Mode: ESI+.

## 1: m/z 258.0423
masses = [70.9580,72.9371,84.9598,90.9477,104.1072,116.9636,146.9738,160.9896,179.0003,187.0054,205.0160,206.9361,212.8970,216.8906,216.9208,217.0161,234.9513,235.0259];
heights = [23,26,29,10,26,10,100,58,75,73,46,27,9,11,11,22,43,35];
Reads as iron adduct ion (FeC9H16NO4+). Elutes at 1.9 min.

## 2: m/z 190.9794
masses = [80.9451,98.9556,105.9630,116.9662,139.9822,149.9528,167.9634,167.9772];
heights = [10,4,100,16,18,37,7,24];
Reads as inorganic or metal-containing ion. Elutes at 1.8 min.

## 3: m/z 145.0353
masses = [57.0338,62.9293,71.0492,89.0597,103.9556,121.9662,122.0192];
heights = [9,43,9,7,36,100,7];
By mass alone: 71.0492 C4H7O+. Elutes at 1.8 min.

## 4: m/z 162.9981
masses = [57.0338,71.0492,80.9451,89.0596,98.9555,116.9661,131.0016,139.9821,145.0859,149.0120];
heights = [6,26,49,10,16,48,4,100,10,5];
Reads as inorganic or metal-containing ion. A better scan would help confirm this. Elutes at 1.8 min.

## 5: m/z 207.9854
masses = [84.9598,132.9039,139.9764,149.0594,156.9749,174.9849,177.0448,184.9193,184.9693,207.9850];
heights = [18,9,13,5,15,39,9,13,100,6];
Reads as inorganic or metal-containing ion. Elutes at 1.8 min.

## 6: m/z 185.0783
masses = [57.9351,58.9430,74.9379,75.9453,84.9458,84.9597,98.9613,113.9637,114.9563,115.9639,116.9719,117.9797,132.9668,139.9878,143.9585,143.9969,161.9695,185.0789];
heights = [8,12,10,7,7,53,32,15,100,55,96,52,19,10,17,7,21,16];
Best ion formula, uncertain: C7H14NaO4+. A better scan would help confirm this. Some main peaks are unassigned, so the spectrum may be mixed. Elutes at 1.8 min.

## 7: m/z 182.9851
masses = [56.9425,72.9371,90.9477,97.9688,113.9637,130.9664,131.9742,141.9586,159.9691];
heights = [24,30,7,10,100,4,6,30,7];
Reads as inorganic or metal-containing ion. Elutes at 1.8 min.

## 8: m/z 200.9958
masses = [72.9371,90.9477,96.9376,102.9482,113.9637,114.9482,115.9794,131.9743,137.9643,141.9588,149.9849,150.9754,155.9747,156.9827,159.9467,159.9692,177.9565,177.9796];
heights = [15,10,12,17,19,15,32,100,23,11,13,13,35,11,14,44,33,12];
Reads as inorganic or metal-containing ion. Elutes at 1.8 min.

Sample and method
Instrument: Q Exactive
Preparation in this study: Aqueous and organic tissue extracts mixed; Q Exactive, positive mode, data-dependent MS2.
Study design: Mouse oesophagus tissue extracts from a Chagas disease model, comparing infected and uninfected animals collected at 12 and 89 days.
Method: Q Exactive, positive mode, ddMS2
Run type: pooled QC
Study: Mice GIMap Oesophagus Positive
Repository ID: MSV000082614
